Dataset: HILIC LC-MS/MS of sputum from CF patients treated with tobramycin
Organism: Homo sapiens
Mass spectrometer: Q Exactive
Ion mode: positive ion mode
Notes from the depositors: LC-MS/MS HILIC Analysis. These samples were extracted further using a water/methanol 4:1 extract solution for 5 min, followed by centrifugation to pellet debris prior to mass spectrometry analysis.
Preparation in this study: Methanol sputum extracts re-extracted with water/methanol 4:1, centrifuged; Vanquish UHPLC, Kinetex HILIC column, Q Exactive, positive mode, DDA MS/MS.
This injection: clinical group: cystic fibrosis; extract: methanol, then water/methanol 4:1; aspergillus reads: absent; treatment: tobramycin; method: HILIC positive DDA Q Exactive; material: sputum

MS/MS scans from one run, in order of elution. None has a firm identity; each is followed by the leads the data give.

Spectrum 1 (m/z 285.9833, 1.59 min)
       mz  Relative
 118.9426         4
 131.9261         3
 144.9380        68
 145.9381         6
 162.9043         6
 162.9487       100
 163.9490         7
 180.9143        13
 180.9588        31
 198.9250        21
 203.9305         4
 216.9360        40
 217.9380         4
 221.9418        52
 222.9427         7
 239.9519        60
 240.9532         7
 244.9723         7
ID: Reads as inorganic or metal-containing ion. Confidence 0.80.

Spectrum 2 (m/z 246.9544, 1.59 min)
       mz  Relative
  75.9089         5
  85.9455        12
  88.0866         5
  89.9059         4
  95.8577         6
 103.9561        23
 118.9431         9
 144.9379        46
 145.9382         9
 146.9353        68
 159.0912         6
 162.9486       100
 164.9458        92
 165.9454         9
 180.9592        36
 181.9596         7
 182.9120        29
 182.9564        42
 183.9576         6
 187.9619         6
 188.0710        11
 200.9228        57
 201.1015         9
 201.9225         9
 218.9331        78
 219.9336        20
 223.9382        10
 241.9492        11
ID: Reads as inorganic or metal-containing ion. Confidence 0.65.

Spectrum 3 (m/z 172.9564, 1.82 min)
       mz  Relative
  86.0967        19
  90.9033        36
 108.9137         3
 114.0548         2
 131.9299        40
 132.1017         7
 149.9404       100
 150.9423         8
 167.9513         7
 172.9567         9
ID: Reads as inorganic or metal-containing ion. Confidence 0.80.

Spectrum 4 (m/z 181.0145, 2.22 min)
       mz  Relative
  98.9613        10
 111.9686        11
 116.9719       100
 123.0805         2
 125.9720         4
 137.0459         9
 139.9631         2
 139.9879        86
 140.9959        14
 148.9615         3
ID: Reads as inorganic or metal-containing ion. Confidence 0.80.

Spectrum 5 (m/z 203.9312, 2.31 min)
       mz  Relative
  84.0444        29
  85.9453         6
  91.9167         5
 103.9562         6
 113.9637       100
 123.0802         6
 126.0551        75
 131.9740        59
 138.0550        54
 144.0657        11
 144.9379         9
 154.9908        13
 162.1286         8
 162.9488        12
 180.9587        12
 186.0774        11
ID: No confident match or formula.

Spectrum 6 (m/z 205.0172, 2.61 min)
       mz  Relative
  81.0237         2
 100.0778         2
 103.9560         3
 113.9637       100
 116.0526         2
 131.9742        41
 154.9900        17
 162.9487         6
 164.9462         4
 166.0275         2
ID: Reads as inorganic or metal-containing ion. Confidence 0.80.

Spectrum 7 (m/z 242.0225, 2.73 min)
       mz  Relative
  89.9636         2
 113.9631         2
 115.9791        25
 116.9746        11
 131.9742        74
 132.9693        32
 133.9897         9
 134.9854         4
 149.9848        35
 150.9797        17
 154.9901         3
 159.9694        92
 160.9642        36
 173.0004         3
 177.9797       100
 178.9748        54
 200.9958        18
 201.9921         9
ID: Reads as inorganic or metal-containing ion. Confidence 0.80.

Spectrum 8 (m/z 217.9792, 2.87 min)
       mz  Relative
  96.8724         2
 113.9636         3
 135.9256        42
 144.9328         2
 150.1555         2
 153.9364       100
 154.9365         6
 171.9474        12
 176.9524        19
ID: Reads as inorganic or metal-containing ion. Confidence 0.80.

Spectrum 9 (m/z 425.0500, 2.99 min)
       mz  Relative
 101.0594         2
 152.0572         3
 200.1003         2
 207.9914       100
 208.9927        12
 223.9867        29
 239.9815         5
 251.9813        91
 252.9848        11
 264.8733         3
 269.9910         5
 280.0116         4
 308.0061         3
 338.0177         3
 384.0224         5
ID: Tentative formulas, best first: C13H19N2O10P2+ 0.12.

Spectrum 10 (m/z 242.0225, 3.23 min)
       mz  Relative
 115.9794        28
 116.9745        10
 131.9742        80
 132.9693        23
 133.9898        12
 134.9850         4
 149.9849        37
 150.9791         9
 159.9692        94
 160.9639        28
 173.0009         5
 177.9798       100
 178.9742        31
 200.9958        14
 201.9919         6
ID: Reads as inorganic or metal-containing ion. Confidence 0.80.

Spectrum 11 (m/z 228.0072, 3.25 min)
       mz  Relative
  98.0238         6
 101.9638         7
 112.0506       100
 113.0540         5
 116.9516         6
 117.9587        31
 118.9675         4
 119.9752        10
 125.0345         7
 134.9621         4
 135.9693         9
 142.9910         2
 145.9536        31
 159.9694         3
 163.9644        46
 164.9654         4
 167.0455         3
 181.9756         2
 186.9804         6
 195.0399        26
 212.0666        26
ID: Small ions: 125.0345 C5H5N2O2+, 98.0238 C4H4NO2+.

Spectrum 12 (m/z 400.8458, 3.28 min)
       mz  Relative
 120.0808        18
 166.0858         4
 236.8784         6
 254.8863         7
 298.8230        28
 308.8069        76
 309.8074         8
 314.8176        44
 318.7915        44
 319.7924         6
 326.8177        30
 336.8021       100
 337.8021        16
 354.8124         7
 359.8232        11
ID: Reads as inorganic or metal-containing ion. Confidence 0.80.

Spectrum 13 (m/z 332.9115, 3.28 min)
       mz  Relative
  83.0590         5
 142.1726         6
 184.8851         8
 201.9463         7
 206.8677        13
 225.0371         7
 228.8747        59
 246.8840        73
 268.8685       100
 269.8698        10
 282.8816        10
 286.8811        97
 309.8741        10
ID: Reads as inorganic or metal-containing ion. Confidence 0.80.

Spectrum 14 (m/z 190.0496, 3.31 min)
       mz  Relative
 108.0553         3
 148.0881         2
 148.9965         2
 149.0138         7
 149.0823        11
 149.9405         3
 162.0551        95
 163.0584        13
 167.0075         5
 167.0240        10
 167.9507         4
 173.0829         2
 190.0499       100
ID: Likely formula C10H7NO3 ([M+H]+, ion C10H8NO3+). A better scan would help confirm this. Confidence 0.83.
Peaks: 162.0551 C9H8NO2+ loss of CO | 190.0499 precursor
Candidates for C10H7NO3 [M+H]+, with the chance of each: Kynurenic acid, O=C(O)c1cc(=O)c2ccccc2[nH]1, p=37% | (8-hydroxyquinolin-2-yl) formate, O=COc1ccc2cccc(O)c2n1, p=8% | 8-hydroxy-2-quinolinecarboxylic acid, O=C(O)c1ccc2cccc(O)c2n1, p=3% | other, p=52%

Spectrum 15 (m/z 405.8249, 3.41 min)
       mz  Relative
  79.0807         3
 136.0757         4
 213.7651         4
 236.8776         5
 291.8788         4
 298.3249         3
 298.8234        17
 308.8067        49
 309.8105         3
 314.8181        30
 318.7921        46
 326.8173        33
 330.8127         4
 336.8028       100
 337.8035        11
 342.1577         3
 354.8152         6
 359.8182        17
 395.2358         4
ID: Reads as inorganic or metal-containing ion. Confidence 0.80.

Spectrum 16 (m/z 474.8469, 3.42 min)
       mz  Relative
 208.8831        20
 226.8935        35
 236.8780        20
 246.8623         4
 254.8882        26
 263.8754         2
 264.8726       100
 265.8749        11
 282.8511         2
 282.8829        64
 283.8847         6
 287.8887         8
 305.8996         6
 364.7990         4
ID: Reads as inorganic or metal-containing ion. Confidence 0.80.
